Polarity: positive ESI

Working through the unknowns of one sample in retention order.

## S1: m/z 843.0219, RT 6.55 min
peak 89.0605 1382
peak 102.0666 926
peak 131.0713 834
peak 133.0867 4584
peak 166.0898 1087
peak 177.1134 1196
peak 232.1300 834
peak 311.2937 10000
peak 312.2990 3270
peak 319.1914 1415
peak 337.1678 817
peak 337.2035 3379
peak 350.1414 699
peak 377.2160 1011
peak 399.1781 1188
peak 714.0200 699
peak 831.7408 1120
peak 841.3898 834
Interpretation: Fragments with one fitting formula: 133.0867 C6H13O3+, 131.0713 C6H11O3+, 89.0605 C4H9O2+. Often a marker: 133.0867 (polyethylene glycol unit); isomers are possible.

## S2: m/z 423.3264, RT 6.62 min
peak 97.0648 955 C6H9O+
peak 109.1013 931 C8H13+
peak 111.0810 4233 C7H11O+
peak 119.0845 780
peak 123.0805 10000 C8H11O+
peak 133.1014 1403 C10H13+
peak 137.0957 1379 C9H13O+
peak 159.1185 1037
peak 161.1334 1677 C12H17+
peak 165.1272 1448 C11H17O+
peak 173.1325 920 C13H17+
peak 175.1459 924
peak 179.1427 1033 C12H19O+
peak 191.1460 1611
peak 201.1633 732 C15H21+
peak 341.2688 715
peak 405.3106 849
peak 423.3270 2573 precursor
Interpretation: C29H43O2+; most likely C29H42O2 as [M+H]+. No structure assigned.
Structure candidates for C29H42O2 [M+H]+, most likely first: C=C(C)C1CCC2(C=O)CCC3(C)C(CCC4C5(C)CCC(=O)C(C)=C5CCC43C)C12 (0.46); other (0.54)

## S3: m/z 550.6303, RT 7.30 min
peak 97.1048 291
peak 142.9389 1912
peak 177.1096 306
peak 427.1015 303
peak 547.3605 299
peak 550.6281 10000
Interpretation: Ion formula probably C38H80N+.

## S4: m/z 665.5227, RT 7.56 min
peak 136.0617 1969
peak 166.0961 523
peak 300.2923 693
peak 311.2928 1065
peak 312.2901 1365 C19H38NO2+
peak 439.2027 1709
peak 495.2643 2554
peak 496.2726 787
peak 524.5035 10000 C33H66NO3+
peak 525.5113 4175
peak 526.5128 613
peak 551.3343 1606
peak 552.3338 1033
peak 607.3887 1423
peak 622.0331 1289
peak 652.1619 747
peak 657.0289 640
peak 663.4533 1047
Interpretation: C35H74N2O7P+; most likely C35H73N2O7P as [M+H]+. No structure assigned. Class: Organic phosphoric acids and derivatives.

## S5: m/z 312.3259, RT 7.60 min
peak 116.1075 1266 C6H14NO+
peak 218.8670 543
peak 312.3255 10000 precursor
Interpretation: C20H42NO+; most likely C20H41NO as [M+H]+. No structure assigned. A better scan would help confirm this.

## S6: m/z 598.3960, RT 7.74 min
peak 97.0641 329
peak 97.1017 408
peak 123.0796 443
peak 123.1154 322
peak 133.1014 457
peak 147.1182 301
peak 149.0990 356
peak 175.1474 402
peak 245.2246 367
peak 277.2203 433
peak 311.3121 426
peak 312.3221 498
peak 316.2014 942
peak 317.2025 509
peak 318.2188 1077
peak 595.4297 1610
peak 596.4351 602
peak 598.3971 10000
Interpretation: Fragments with one fitting formula: 133.1014 C10H13+, 97.1017 C7H13+.

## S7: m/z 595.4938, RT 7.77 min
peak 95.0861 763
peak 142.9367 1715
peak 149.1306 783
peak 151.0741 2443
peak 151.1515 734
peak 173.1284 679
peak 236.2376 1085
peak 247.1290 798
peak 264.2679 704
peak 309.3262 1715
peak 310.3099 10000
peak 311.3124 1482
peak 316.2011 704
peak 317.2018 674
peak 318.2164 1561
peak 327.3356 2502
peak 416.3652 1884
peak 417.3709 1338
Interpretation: Ion formula probably C36H67O6+. A better scan would help confirm this. Much of the strong signal is not assigned to this ion.

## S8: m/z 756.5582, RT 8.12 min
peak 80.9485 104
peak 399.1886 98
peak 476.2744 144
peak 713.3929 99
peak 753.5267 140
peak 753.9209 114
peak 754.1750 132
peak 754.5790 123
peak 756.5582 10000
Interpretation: Ion formula C40H79NNaO10+; adduct and structure open. This ion alone may not settle the call.

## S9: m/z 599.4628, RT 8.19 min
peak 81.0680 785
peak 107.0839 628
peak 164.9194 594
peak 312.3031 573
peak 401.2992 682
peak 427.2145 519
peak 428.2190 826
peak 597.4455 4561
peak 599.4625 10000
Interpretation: Ion formula probably C36H64NaO5+. This ion alone may not settle the call.

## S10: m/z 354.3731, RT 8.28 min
peak 158.1555 411
peak 200.2031 344
peak 284.2937 3018 C18H38NO+
peak 285.2934 652
peak 354.3736 10000 precursor
Interpretation: Tentatively N-(3-methylbutyl)octadecanamide, CCCCCCCCCCCCCCCCCC(=O)NCCC(C)C or a related isomer (C23H47NO, [M+H]+). Class: Fatty Acyls.
Structure candidates for C23H47NO [M+H]+, most likely first: amylamine-C18:0, CCCCCCCCCCCCCCCCCC(=O)NCCCCC (0.20); N-(3-methylbutyl)octadecanamide, CCCCCCCCCCCCCCCCCC(=O)NCCC(C)C (0.08); N-undecyldodecanamide, CCCCCCCCCCCNC(=O)CCCCCCCCCCC (0.04); other (0.68)

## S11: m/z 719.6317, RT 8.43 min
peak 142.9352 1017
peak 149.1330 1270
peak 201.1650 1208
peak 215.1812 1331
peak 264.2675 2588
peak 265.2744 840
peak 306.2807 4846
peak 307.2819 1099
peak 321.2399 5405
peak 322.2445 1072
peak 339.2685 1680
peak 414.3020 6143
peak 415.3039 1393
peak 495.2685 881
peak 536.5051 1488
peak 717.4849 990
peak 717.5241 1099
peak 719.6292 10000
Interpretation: Ion formula probably C44H83N2O5+.

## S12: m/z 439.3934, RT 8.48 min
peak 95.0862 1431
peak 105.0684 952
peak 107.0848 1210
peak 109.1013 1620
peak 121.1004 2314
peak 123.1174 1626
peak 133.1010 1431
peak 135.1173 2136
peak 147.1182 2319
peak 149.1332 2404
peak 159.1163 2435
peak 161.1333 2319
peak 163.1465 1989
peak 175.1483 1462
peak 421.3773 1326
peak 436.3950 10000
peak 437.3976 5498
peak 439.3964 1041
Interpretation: Ion formula C31H51O+; adduct and structure open. A better scan would help confirm this.

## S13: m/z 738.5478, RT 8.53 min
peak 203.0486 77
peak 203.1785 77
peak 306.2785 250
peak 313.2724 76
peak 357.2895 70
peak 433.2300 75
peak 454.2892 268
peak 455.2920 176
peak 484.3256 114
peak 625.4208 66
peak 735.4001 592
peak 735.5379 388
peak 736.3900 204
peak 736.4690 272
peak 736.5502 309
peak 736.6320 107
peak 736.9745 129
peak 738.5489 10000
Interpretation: Ion formula probably C40H77NNaO9+. This ion alone may not settle the call.

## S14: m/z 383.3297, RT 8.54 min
peak 95.0861 355
peak 97.0664 380
peak 98.0672 260
peak 109.0642 881 C7H9O+
peak 117.9570 291
peak 143.0876 342
peak 145.1008 884 C11H13+
peak 155.0852 526 C12H11+
peak 158.0757 497
peak 173.0953 10000 C12H13O+
peak 174.0984 1736
peak 185.1318 333
peak 213.1285 301
peak 227.1512 307
peak 237.1105 266
peak 340.3569 1847
peak 341.3599 722
peak 381.3190 393
Interpretation: Ion formula probably C27H43O+. Class: Steroids and steroid derivatives. A better scan would help confirm this.
Structure candidates for C27H42O [M+H]+, most likely first: CC(C)=CCCC(C)C1CCC2C3CC=C4CC(=O)CCC4(C)C3CCC12C (0.29); CCC(C)C=CC(C)C1CCC2C3CCC4=CC(=O)CCC4(C)C3CCC12C (0.05); other (0.66)

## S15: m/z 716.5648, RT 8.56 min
peak 149.1328 1462 C11H17+
peak 158.0815 1647 C7H12NO3+
peak 175.1496 1488
peak 201.1623 1779
peak 252.2690 2151 C17H34N+
peak 264.2689 9873 C18H34N+
peak 265.2706 2444
peak 306.2790 1307 C20H36NO+
peak 321.2466 2306 C23H31N+•
peak 339.2672 2957 C24H35O+
peak 340.2701 1327
peak 357.2773 2461 C24H37O2+
peak 359.2955 1346 C24H39O2+
peak 414.2993 10000
peak 415.3035 3284
peak 518.4935 1996 C34H64NO2+
peak 519.4985 1370
peak 536.5039 1398 C34H66NO3+
Interpretation: Ion formula C40H78NO9+; adduct and structure open. A better scan would help confirm this.
